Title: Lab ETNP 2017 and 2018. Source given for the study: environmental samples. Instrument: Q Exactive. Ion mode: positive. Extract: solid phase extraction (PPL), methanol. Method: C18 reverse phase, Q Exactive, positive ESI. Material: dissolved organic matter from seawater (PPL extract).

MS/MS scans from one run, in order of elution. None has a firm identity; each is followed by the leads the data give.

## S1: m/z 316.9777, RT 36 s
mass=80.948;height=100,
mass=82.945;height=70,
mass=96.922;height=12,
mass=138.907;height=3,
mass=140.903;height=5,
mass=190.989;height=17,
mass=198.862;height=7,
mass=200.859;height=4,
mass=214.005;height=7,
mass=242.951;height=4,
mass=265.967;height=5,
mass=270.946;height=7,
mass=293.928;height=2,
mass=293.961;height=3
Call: Reads as inorganic or metal-containing ion.

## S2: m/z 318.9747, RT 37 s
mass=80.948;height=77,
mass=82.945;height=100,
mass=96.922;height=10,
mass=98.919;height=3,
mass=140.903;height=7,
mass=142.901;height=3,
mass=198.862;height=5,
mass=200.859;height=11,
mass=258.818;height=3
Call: Reads as inorganic or metal-containing ion.

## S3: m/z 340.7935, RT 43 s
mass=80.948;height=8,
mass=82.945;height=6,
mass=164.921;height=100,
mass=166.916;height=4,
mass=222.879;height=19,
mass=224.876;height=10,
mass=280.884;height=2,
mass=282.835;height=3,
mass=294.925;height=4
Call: Reads as inorganic or metal-containing ion.

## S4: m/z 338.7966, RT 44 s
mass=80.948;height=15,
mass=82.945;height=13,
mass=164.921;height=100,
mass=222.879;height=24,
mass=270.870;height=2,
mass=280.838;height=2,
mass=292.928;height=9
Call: Reads as inorganic or metal-containing ion.

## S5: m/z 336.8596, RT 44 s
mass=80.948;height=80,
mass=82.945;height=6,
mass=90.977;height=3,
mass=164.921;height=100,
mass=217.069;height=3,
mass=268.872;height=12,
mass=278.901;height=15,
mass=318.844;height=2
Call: Reads as inorganic or metal-containing ion.

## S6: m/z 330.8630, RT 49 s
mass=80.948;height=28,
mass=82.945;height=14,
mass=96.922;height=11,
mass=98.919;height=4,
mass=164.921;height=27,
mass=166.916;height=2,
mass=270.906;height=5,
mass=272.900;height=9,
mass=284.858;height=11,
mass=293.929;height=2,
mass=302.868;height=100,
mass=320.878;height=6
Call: Reads as inorganic or metal-containing ion.

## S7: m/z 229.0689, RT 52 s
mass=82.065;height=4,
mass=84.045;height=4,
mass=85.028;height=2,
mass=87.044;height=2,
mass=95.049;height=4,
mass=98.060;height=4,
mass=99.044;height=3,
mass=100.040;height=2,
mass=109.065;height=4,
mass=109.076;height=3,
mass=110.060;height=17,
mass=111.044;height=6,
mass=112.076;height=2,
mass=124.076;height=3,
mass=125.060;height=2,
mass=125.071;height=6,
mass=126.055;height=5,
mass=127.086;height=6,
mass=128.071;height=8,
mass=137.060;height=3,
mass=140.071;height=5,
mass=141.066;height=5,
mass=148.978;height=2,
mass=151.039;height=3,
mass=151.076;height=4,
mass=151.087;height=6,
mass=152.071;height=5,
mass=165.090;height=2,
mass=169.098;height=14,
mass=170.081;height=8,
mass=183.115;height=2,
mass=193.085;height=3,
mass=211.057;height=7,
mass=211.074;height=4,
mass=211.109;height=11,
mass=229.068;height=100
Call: Tentative composition C8H14NaO6+. This ion alone may not settle the call.

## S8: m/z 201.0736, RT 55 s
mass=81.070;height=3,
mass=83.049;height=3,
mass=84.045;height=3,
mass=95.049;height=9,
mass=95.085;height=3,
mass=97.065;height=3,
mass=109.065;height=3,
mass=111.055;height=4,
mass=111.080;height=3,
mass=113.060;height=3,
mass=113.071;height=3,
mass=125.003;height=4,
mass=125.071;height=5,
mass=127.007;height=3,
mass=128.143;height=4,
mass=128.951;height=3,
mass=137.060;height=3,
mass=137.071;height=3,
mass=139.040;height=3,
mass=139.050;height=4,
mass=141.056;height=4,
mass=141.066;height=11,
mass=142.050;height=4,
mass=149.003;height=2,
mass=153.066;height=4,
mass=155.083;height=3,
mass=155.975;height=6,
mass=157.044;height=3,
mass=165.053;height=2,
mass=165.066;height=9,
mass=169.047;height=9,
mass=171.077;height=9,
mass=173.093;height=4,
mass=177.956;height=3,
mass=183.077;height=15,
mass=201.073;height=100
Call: Tentative composition C7H14NaO5+. This ion alone may not settle the call.

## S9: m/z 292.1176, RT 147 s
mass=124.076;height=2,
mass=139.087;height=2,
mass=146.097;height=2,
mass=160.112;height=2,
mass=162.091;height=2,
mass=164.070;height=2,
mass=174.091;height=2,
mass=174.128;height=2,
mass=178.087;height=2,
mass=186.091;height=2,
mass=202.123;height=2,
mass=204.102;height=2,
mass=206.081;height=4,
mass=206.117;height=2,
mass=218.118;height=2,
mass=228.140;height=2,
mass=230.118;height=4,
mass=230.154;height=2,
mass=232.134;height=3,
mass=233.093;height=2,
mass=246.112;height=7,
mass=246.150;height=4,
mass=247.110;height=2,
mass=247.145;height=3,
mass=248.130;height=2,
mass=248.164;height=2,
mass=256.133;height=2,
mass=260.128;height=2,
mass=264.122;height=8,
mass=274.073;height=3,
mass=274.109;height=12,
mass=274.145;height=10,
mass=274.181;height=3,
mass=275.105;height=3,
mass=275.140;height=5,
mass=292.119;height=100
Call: Tentative composition C15H18NO5+.

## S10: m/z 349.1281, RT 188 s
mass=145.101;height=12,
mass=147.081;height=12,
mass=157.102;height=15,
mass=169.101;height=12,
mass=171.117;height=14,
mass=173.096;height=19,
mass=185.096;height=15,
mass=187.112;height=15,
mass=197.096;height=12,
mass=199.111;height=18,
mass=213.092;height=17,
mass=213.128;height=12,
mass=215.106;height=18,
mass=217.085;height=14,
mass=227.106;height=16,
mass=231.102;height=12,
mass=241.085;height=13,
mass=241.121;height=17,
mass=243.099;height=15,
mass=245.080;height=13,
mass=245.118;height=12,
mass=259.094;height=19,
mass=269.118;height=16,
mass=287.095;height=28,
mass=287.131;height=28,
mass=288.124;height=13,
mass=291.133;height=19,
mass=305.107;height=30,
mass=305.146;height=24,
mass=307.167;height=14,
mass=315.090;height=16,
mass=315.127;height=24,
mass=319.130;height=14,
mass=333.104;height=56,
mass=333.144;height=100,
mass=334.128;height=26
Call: Neutral losses: C5H8O4 to 217.085, C6H8O6 to 173.096. Low-mass fragments fit 171.117 C13H15+, 169.101 C13H13+, 157.102 C12H13+, 145.101 C11H13+.

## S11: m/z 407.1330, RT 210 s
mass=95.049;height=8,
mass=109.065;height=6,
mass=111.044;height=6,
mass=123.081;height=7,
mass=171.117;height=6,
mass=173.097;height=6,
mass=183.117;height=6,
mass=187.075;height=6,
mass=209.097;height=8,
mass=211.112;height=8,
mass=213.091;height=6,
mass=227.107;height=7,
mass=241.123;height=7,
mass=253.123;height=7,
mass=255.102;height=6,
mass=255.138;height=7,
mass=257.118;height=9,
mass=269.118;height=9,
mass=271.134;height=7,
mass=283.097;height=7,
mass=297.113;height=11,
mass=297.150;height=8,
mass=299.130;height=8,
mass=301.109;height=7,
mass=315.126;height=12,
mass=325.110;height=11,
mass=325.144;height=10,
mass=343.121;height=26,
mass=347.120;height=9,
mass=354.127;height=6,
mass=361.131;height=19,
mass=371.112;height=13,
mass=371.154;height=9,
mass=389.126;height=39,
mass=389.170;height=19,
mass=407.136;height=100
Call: Probably not a sample metabolite as such: calcium adduct ion, CaC18H27N2O4S+.

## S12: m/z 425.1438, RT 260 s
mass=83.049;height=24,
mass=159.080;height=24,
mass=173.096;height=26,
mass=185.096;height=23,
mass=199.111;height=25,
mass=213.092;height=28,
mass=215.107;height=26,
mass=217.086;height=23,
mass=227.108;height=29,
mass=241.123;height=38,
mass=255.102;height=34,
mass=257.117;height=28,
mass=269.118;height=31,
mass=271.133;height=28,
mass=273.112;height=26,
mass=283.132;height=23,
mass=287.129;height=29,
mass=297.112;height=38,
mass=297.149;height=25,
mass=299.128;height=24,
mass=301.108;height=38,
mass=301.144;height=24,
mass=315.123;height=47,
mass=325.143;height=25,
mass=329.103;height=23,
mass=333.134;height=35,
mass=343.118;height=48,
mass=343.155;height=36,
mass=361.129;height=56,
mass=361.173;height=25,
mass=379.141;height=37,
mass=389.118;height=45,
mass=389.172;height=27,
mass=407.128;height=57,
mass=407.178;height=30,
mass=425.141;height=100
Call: Probably not a sample metabolite as such: calcium adduct ion, CaC14H29N2O10+.

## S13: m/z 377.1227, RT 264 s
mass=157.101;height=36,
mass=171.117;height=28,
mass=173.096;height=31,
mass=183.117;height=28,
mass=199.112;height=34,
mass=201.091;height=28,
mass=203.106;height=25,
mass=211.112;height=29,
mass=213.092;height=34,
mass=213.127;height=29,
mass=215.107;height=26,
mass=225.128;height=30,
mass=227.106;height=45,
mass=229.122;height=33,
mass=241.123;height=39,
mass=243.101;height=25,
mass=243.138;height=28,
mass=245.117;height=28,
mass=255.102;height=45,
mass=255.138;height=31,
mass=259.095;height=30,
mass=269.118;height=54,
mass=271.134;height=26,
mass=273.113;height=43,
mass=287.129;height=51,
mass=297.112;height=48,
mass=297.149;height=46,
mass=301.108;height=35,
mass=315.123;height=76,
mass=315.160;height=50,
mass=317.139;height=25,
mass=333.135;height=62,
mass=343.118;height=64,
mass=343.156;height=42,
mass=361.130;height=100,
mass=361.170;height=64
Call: Ion formula C19H21O8+; adduct and structure open. This ion alone may not settle the call.
Annotated peaks: 333.135 C18H21O6+ (loss of CO2); 315.123 C18H19O5+ (loss of CH2O3); 301.108 C17H17O5+ (loss of C2H4O3); 297.112 C18H17O4+ (loss of CH4O4); 287.129 C17H19O4+ (loss of C2H2O4); 273.113 C16H17O4+; 271.134 C17H19O3+; 269.118 C17H17O3+; 255.138 C17H19O2+; 255.102 C16H15O3+; 245.117 C15H17O3+; 243.138 C16H19O2+; 241.123 C16H17O2+; 229.122 C15H17O2+; 227.106 C15H15O2+; 225.128 C16H17O+; 215.107 C14H15O2+; 213.127 C15H17O+; 213.092 C14H13O2+; 211.112 C15H15O+; 203.106 C13H15O2+; 201.091 C13H13O2+; 199.112 C14H15O+; 183.117 C14H15+; 173.096 C12H13O+; 171.117 C13H15+; 157.101 C12H13+

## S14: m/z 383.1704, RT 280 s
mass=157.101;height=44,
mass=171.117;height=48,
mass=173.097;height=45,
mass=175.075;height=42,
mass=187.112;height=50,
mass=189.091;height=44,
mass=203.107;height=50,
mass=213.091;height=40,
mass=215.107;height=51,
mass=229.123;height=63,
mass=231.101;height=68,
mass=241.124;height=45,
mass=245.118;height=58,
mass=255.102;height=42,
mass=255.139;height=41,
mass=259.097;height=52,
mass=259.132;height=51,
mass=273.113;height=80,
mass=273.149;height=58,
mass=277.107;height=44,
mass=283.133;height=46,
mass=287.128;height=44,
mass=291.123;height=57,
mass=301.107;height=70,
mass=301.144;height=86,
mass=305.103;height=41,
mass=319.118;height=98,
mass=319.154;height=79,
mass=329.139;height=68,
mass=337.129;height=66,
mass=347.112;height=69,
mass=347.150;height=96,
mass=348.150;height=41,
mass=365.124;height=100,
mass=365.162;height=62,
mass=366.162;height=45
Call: C19H27O8+; most likely C19H26O8 as [M+H]+. No structure assigned.
Annotated peaks: 347.150 C19H23O6+ (loss of 2 H2O); 337.129 C17H21O7+ (loss of C2H6O); 329.139 C19H21O5+ (loss of 3 H2O); 319.154 C18H23O5+ (loss of CH2O2 + H2O); 319.118 C17H19O6+ (loss of C2H8O2); 305.103 C16H17O6+ (loss of C3H10O2); 301.144 C18H21O4+ (loss of CH6O4); 301.107 C17H17O5+ (loss of C2H10O3); 291.123 C16H19O5+ (loss of C3H8O3); 287.128 C17H19O4+ (loss of C2H8O4); 283.133 C18H19O3+; 277.107 C15H17O5+; 273.149 C17H21O3+; 273.113 C16H17O4+; 259.132 C16H19O3+; 255.139 C17H19O2+; 255.102 C16H15O3+; 245.118 C15H17O3+; 231.101 C14H15O3+; 229.123 C15H17O2+; 215.107 C14H15O2+; 203.107 C13H15O2+; 189.091 C12H13O2+; 187.112 C13H15O+; 175.075 C11H11O2+; 173.097 C12H13O+; 171.117 C13H15+; 157.101 C12H13+

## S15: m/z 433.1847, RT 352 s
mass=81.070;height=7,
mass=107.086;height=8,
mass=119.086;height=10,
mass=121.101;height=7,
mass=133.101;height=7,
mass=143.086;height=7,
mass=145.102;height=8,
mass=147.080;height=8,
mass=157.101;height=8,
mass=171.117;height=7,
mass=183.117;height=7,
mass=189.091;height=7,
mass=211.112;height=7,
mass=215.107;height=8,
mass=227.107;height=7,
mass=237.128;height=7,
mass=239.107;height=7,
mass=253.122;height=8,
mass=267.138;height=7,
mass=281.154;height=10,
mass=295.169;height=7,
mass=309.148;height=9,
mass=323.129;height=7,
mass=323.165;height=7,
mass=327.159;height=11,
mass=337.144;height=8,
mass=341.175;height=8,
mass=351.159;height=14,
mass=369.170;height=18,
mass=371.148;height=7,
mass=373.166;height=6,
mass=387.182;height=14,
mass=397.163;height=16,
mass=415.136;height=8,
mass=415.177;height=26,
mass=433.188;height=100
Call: Tentative composition C23H29O8+.
Annotated peaks: 433.188 precursor; 373.166 C21H25O6+ (loss of C2H4O2); 369.170 C22H25O5+ (loss of CH2O2 + H2O); 351.159 C22H23O4+ (loss of CH6O4); 341.175 C21H25O4+ (loss of C2H4O4); 337.144 C21H21O4+ (loss of C2H8O4); 327.159 C20H23O4+; 323.165 C21H23O3+; 323.129 C20H19O4+; 309.148 C20H21O3+; 295.169 C20H23O2+; 281.154 C19H21O2+; 267.138 C18H19O2+; 253.122 C17H17O2+; 239.107 C16H15O2+; 237.128 C17H17O+; 227.107 C15H15O2+; 215.107 C14H15O2+; 211.112 C15H15O+; 189.091 C12H13O2+; 183.117 C14H15+; 171.117 C13H15+; 157.101 C12H13+; 147.080 C10H11O+; 145.102 C11H13+; 143.086 C11H11+; 133.101 C10H13+; 121.101 C9H13+; 119.086 C9H11+; 107.086 C8H11+; 81.070 C6H9+

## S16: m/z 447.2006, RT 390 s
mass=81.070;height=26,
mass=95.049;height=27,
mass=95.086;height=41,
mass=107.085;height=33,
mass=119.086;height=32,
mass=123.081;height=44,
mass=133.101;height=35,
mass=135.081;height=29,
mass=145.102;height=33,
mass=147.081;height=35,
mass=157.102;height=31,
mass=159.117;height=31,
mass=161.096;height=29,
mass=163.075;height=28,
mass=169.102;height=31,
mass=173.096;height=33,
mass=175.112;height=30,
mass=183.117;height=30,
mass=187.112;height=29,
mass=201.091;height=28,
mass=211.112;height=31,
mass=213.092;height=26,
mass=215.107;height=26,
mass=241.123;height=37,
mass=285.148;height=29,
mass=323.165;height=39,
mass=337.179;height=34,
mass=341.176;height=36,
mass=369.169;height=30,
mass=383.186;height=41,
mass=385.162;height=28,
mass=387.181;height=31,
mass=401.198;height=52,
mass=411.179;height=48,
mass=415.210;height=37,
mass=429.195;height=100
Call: Tentative composition C24H31O8+.
Annotated peaks: 401.198 C23H29O6+ (loss of CH2O2); 387.181 C22H27O6+ (loss of C2H4O2); 383.186 C23H27O5+ (loss of CH2O2 + H2O); 369.169 C22H25O5+ (loss of C2H6O3); 341.176 C21H25O4+; 337.179 C22H25O3+; 323.165 C21H23O3+; 285.148 C18H21O3+; 241.123 C16H17O2+; 215.107 C14H15O2+; 213.092 C14H13O2+; 211.112 C15H15O+; 201.091 C13H13O2+; 187.112 C13H15O+; 183.117 C14H15+; 175.112 C12H15O+; 173.096 C12H13O+; 169.102 C13H13+; 163.075 C10H11O2+; 161.096 C11H13O+; 159.117 C12H15+; 157.102 C12H13+; 147.081 C10H11O+; 145.102 C11H13+; 135.081 C9H11O+; 133.101 C10H13+; 123.081 C8H11O+; 119.086 C9H11+; 107.085 C8H11+; 95.086 C7H11+; 95.049 C6H7O+; 81.070 C6H9+
